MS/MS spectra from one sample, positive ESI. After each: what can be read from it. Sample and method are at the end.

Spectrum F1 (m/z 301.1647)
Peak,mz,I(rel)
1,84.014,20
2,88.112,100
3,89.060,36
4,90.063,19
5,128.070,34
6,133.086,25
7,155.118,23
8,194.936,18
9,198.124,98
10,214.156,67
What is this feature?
Best ion formula, uncertain: C15H25O6+. Another ion of the same compound would help confirm this. The spectrum may be mixed. tR 0.6 min. Collision energy 30.

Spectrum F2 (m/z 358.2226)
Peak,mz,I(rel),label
1,53.064,28,
2,88.112,100,C5H14N+
3,89.059,50,C4H9O2+
4,90.021,29,
5,96.939,35,
6,102.128,49,C6H16N+
7,113.060,54,C6H9O2+
8,133.086,34,C6H13O3+
9,194.846,31,
What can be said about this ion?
Best ion formula, uncertain: C18H32NO6+. A better scan would help confirm this. The spectrum may be mixed. tR 0.6 min. Collision energy 30.

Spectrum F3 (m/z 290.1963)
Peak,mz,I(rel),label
1,88.112,29,
2,99.044,25,C5H7O2+
3,101.060,25,C5H9O2+
4,127.075,35,C7H11O2+
5,141.883,13,
6,159.065,88,C7H11O4+
7,167.107,13,
8,169.086,100,
9,198.124,23,
10,227.128,29,C12H19O4+
11,244.918,15,
12,273.133,21,
Identity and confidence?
Best ion formula, uncertain: C14H28NO5+. The spectrum may be mixed. tR 0.6 min. Collision energy 30.

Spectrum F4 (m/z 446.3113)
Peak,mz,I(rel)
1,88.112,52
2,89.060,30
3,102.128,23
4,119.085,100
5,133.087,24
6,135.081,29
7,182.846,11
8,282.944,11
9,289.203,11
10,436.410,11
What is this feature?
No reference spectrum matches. Ranked ion formulas (unconfirmed): C23H44NO7+ (score 0.69, explains 54%). If C23H44NO7+: fragments: 135.081 C9H11O+, 133.087 C6H13O3+, 119.085 C9H11+, 102.128 C6H16N+, 89.060 C4H9O2+, 88.112 C5H14N+. The spectrum may be mixed. tR 0.6 min. Collision energy 30.

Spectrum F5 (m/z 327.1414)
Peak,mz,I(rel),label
1,89.060,100,C4H9O2+
2,123.080,8,C8H11O+
3,133.086,50,C6H13O3+
4,177.112,8,C8H17O4+
Identity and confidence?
Best ion formula, uncertain: C14H24NaO7+. Another ion of the same compound would help confirm this. The spectrum may be mixed. tR 0.6 min. Collision energy 30.

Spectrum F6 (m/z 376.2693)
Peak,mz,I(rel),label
1,88.112,71,C5H14N+
2,97.065,53,C6H9O+
3,99.044,44,C5H7O2+
4,101.060,31,C5H9O2+
5,111.081,42,C7H11O+
6,113.059,67,C6H9O2+
7,115.075,38,C6H11O2+
8,129.091,34,C7H13O2+
9,198.123,77,
10,243.088,100,
Which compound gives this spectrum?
Best ion formula, uncertain: C19H38NO6+. A better scan would help confirm this. The spectrum may be mixed. tR 0.6 min. Collision energy 30.

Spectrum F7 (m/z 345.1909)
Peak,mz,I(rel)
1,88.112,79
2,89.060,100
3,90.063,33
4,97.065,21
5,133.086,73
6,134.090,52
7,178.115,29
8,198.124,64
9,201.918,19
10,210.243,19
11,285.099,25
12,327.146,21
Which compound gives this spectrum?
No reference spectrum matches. No formula scored well. By mass alone: 133.086 C6H13O3+, 97.065 C6H9O+, 89.060 C4H9O2+, 88.112 C5H14N+. Often a marker: 133.086 (polyethylene glycol unit), 89.060 (polyethylene glycol unit); isomers are possible. The spectrum may be mixed. tR 0.6 min. Collision energy 30.

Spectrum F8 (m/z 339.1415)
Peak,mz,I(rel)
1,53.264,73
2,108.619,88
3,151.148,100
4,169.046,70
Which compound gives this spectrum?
Ion formula C15H24NaO7+; adduct and structure open. Another ion of the same compound would help confirm this. The spectrum may be mixed. tR 0.6 min. Collision energy 30.

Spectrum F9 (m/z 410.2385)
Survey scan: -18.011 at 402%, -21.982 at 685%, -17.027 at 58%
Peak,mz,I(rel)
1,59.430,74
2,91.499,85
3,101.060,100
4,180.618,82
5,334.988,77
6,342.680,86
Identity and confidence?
Best ion formula, uncertain: C18H36NO9+. Another ion of the same compound would help confirm this. Some main peaks are unassigned, so the spectrum may be mixed. tR 0.6 min. Collision energy 30.

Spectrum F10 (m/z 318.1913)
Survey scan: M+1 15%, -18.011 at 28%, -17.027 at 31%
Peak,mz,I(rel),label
1,59.049,22,C3H7O+
2,88.112,89,
3,95.086,26,C7H11+
4,97.065,77,C6H9O+
5,99.044,100,C5H7O2+
6,99.080,27,C6H11O+
7,101.060,46,C5H9O2+
8,106.920,23,
9,109.101,23,C8H13+
10,111.081,25,C7H11O+
11,113.060,63,C6H9O2+
12,115.075,75,C6H11O2+
13,123.080,54,C8H11O+
14,144.104,24,
15,157.085,48,C8H13O3+
16,167.108,23,
17,198.125,51,
18,286.179,26,
Best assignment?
Best ion formula, uncertain: C15H28NO6+. tR 0.7 min. Collision energy 30.

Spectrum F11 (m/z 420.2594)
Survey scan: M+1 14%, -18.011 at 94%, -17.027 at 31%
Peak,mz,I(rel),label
1,60.081,83,C3H10N+
2,97.065,100,C6H9O+
3,99.044,77,C5H7O2+
4,113.059,71,C6H9O2+
5,120.044,80,C7H6NO+
6,209.061,67,
7,336.964,51,
8,392.928,51,
Best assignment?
Best ion formula, uncertain: C20H38NO8+. A better scan would help confirm this. tR 0.7 min. Collision energy 30.

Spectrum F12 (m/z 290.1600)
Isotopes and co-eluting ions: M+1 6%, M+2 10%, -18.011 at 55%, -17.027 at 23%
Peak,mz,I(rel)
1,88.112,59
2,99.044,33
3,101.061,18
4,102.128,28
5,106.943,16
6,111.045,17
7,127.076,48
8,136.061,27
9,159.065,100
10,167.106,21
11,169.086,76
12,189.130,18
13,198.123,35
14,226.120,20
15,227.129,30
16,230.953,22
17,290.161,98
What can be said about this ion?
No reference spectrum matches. No formula scored well. By mass alone: 159.065 C7H11O4+, 136.061 C5H6N5+, 127.076 C7H11O2+, 102.128 C6H16N+, 99.044 C5H7O2+, 88.112 C5H14N+. Often a marker: 136.061 (protonated adenine); isomers are possible. tR 0.7 min. Collision energy 30.

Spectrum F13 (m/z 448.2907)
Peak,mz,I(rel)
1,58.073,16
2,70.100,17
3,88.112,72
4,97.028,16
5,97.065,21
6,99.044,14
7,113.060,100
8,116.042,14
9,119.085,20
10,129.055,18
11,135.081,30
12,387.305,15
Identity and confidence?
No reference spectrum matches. Ranked ion formulas (unconfirmed): C22H42NO8+ (score 0.68, explains 67%). If C22H42NO8+: assigned ions: 135.081 C9H11O+, 129.055 C6H9O3+, 119.085 C9H11+, 113.060 C6H9O2+, 99.044 C5H7O2+, 97.065 C6H9O+, 97.028 C5H5O2+. The spectrum may be mixed. tR 0.7 min. Collision energy 30.

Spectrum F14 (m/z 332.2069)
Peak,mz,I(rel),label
1,60.081,46,C3H10N+
2,88.112,34,C5H14N+
3,102.128,100,C6H16N+
4,103.131,43,
5,113.059,40,C6H9O2+
6,169.085,54,C9H13O3+
7,198.126,26,
8,262.029,25,
What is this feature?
Best ion formula, uncertain: C16H30NO6+. A better scan would help confirm this. The spectrum may be mixed. tR 0.7 min. Collision energy 30.

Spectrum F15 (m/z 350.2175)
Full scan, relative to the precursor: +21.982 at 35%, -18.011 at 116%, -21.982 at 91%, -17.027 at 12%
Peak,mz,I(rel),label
1,60.081,100,C3H10N+
2,115.141,13,
Annotation?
Best ion formula, uncertain: C16H32NO7+. A better scan would help confirm this. tR 0.7 min. Collision energy 30.

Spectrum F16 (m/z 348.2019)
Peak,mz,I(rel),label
1,60.081,100,
2,113.060,18,C6H9O2+
3,136.825,15,
4,169.086,26,C9H13O3+
5,250.775,15,
Annotation?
Best ion formula, uncertain: C16H30NO7+. A better scan would help confirm this. The spectrum may be mixed. tR 0.7 min. Collision energy 30.

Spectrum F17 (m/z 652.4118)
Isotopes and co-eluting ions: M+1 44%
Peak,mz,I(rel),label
1,87.044,16,C4H7O2+
2,89.060,100,C4H9O2+ from *CCOCCO
3,133.086,84,C6H13O3+ from *CCOCCOCCO
4,167.068,5,
5,167.087,5,
6,177.113,22,
7,184.073,9,
8,202.822,6,
9,209.061,7,
10,403.172,6,
11,409.298,5,
Annotation?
Likely HO-PEG14-OH, OCCOCCOCCOCCOCCOCCOCCOCCOCCOCCOCCOCCOCCOCCO (C28H58O15, [M+NH4]+). Likely class: Organooxygen compounds. tR 0.7 min. Collision energy 30.
Candidates for C28H58O15 [M+NH4]+, with the chance of each: HO-PEG14-OH, OCCOCCOCCOCCOCCOCCOCCOCCOCCOCCOCCOCCOCCOCCO, p=84%; none of these, p=16%

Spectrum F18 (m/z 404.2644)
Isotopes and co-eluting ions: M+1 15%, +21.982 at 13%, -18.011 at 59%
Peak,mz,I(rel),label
1,60.081,100,C3H10N+
2,87.050,20,
3,88.112,38,C5H14N+
4,97.065,26,C6H9O+
5,102.128,43,C6H16N+
6,113.059,53,C6H9O2+
7,118.123,56,C6H16NO+
8,404.267,44,C20H38NO7+ (precursor)
What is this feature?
Best ion formula, uncertain: C20H38NO7+. A better scan would help confirm this. tR 0.7 min. Collision energy 30.

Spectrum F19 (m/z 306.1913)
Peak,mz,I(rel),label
1,60.081,33,
2,67.083,18,
3,74.014,19,
4,108.055,18,
5,113.059,24,C6H9O2+
6,118.122,27,
7,145.050,38,
8,174.039,58,
9,189.075,100,C8H13O5+
10,289.094,20,
What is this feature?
Ion formula C14H28NO6+; adduct and structure open. A better scan would help confirm this. The spectrum may be mixed. tR 0.7 min. Collision energy 30.

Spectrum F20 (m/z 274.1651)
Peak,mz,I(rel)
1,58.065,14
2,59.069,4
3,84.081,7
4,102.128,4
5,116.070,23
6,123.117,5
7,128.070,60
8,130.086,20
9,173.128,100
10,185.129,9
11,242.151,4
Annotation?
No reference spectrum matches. No formula scored well. By mass alone: 130.086 C6H12NO2+, 128.070 C6H10NO2+, 123.117 C9H15+, 116.070 C5H10NO2+, 84.081 C5H10N+, 58.065 C3H8N+. The spectrum may be mixed. tR 0.7 min. Collision energy 30.

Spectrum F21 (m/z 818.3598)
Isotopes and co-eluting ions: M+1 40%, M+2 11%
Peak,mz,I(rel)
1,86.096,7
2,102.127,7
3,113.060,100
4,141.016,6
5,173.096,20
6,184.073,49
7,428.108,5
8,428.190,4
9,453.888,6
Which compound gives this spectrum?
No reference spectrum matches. No formula scored well. By mass alone: 113.060 C6H9O2+, 102.127 C6H16N+, 86.096 C5H12N+. tR 0.7 min. Collision energy 30.

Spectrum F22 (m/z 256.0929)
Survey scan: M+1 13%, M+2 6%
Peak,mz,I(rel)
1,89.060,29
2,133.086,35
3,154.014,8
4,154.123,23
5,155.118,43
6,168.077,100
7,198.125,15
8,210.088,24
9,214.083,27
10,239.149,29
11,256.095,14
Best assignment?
Likely formula C10H13N3O5 ([M+H]+, ion C10H14N3O5+). tR 0.7 min. Collision energy 30.

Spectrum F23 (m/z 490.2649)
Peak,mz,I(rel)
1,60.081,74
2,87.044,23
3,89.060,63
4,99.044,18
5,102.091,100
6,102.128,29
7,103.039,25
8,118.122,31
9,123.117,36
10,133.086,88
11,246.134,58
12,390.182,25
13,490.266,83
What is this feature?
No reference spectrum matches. No formula scored well. By mass alone: 123.117 C9H15+, 118.122 C6H16NO+, 103.039 C4H7O3+, 102.128 C6H16N+, 102.091 C5H12NO+, 99.044 C5H7O2+, 89.060 C4H9O2+, 87.044 C4H7O2+, 60.081 C3H10N+. Often a marker: 89.060 (polyethylene glycol unit); isomers are possible. The spectrum may be mixed. tR 0.7 min. Collision energy 30.

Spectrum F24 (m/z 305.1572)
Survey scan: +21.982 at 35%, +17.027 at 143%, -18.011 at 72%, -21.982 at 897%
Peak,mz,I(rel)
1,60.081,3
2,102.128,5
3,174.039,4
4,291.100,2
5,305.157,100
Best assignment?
Ion formula C12H26NaO7+; adduct and structure open. Another ion of the same compound would help confirm this. tR 0.7 min. Collision energy 30.

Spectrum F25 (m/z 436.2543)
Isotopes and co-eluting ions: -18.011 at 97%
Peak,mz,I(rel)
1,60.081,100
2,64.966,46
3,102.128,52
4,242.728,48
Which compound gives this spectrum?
Best ion formula, uncertain: C20H38NO9+. A better scan would help confirm this. tR 0.7 min. Collision energy 30.

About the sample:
Organism or sample type: Caenorhabditis elegans
Acquired on: Thermo Orbitrap ID-X Tribrid
Sample metadata: time: day 1 adult; material: whole worms (day 1 adults); method: positive mode lipidomics, C18; genotype: wild type; medium: NGM plates with OP50, 51 mM NaCl; sample source: C.Elegans tissue
Data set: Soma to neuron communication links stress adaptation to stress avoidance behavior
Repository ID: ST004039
